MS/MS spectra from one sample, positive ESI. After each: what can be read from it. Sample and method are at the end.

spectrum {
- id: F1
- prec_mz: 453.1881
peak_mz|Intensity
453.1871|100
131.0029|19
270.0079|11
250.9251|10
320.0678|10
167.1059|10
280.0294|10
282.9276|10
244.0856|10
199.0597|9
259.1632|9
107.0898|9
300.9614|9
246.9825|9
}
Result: Tentative composition C24H30NaO7+. Another ion of the same compound would help confirm this. Eluted at 364 s.

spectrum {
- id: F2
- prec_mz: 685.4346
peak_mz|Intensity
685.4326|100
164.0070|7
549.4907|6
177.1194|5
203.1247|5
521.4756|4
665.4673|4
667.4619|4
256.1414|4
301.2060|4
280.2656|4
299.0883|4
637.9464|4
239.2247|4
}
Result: Composition C42H63NaO4P+; not identified further. Another ion of the same compound would help confirm this. Eluted at 538 s.

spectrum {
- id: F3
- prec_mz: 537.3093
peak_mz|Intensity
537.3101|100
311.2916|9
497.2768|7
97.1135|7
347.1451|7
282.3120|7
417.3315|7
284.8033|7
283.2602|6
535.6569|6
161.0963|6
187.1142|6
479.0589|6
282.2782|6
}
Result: Tentative composition C31H47NaO4P+. Another ion of the same compound would help confirm this. Eluted at 575 s.

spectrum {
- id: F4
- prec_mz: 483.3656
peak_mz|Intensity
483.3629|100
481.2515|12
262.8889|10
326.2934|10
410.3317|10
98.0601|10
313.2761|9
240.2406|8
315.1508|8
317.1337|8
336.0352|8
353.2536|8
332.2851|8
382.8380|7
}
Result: Tentative composition C26H52NaO6+. Another ion of the same compound would help confirm this. Eluted at 579 s.

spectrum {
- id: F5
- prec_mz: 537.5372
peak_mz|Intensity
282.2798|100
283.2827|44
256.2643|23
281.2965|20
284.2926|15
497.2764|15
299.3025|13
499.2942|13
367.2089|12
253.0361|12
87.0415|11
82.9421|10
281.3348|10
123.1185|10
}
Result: Tentative composition C34H69N2O2+. A better scan would help confirm this. Eluted at 628 s.
Structure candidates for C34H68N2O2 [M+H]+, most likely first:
N-[2-(hexadecanoylamino)ethyl]hexadecanamide, CCCCCCCCCCCCCCCC(=O)NCCNC(=O)CCCCCCCCCCCCCCC 15%
2-hexyl-N-[2-(2-hexyldecanoylamino)ethyl]decanamide, CCCCCCCCC(CCCCCC)C(=O)NCCNC(=O)C(CCCCCC)CCCCCCCC 3%
not listed 82%
Peak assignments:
299.3025 C18H39N2O+
284.2926 C18H38NO+
282.2798 C18H36NO+
281.2965 C18H37N2+
256.2643 C16H34NO+

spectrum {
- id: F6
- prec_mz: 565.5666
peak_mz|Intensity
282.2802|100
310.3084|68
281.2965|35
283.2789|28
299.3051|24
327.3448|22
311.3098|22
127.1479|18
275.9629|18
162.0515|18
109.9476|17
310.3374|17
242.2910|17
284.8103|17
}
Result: Tentative composition C36H73N2O2+. Much of the strong signal is not assigned to this ion. Eluted at 650 s.

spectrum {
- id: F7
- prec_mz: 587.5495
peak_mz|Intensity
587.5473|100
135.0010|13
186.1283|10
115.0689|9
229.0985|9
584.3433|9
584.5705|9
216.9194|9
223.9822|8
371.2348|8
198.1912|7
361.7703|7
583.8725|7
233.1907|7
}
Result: Tentative composition C36H72N2NaO2+. Another ion of the same compound would help confirm this. Eluted at 659 s.

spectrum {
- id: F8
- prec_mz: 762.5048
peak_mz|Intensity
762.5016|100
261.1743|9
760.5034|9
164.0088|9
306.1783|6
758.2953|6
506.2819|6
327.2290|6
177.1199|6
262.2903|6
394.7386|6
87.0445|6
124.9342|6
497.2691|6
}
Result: A weak lead: PE 36:4, C41H74NO8P, [M+Na]+. Eluted at 686 s.
Peak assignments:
762.5016 C41H74NNaO8P+ precursor
306.1783 C12H30NNaO4P+
87.0445 C4H7O2+

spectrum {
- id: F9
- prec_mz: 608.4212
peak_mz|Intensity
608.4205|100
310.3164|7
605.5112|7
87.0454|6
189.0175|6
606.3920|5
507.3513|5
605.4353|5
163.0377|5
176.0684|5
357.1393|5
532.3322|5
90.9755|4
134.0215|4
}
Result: Tentative composition C38H55N3NaO2+. Another ion of the same compound would help confirm this. Eluted at 708 s.

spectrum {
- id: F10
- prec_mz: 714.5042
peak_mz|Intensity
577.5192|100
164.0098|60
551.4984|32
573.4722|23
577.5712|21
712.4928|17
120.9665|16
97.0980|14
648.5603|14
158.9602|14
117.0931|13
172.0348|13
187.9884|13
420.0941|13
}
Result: Probably PE 32:0, C37H74NO8P, as [M+Na]+. Eluted at 748 s.

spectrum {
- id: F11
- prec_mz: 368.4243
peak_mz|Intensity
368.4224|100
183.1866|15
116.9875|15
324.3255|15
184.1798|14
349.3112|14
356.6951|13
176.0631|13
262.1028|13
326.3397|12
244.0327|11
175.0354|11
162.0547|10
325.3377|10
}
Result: Tentative composition C25H54N+. A better scan would help confirm this. Much of the strong signal is not assigned to this ion. Eluted at 760 s.

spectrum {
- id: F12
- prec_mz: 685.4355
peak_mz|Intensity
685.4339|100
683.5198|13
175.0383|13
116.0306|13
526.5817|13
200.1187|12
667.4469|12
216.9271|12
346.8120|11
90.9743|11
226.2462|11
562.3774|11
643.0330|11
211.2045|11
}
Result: Tentative composition C42H63NaO4P+. Another ion of the same compound would help confirm this. Eluted at 774 s.

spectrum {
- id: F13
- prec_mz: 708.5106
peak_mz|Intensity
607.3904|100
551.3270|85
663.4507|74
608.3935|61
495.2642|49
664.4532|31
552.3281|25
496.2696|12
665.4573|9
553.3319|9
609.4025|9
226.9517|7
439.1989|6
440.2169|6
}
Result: Mass differences fit C2H7N to 663.4507. Ranked ion formulas (unconfirmed): C37H76NO7P2+ (score 0.11, explains 95%). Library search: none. Eluted at 782 s.

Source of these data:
Species named by the depositors: Homo sapiens
MS platform: maXis
Preparation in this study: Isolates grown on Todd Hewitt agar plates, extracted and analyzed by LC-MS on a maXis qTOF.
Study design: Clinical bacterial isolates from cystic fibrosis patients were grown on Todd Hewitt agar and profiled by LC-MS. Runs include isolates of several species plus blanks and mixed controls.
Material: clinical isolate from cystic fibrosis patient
Medium: Todd Hewitt agar
Project: CF Strains Todd Hewitt Agar
MassIVE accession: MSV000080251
